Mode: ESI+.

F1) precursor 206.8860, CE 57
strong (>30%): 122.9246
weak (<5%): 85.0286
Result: Likely inorganic or metal-containing ion. This scan alone may not settle the call. RT 6.9 min.

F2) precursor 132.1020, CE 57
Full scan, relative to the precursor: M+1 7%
strong (>30%): 86.0965 [C5H12N+]
weak (<5%): 132.1017 [C6H14NO2+ (precursor)]
Result: Likely formula C6H13NO2 ([M+H]+, ion C6H14NO2+). Likely class: Carboxylic acids and derivatives. RT 6.9 min.
Possible structures for C6H13NO2 [M+H]+ (probability): 27% Leucine, CC(C)CC(N)C(=O)O; 73% none of these

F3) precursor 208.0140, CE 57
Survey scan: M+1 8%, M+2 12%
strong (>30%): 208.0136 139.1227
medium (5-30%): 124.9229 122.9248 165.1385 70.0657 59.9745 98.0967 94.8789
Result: Likely inorganic or metal-containing ion. This scan alone may not settle the call. RT 6.9 min.

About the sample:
Source given for the study: Eggerthella lenta
Acquired on: Thermo Q Exactive HF hybrid Orbitrap
This injection: strain: 2243; sample: R_2243_TP4i_1; arg group: R; material: Bacterial culture supernatant; chromatography: HILIC; ACQUITY UPLC BEH Amide (150 x 2.1mm,1.7um)
Study: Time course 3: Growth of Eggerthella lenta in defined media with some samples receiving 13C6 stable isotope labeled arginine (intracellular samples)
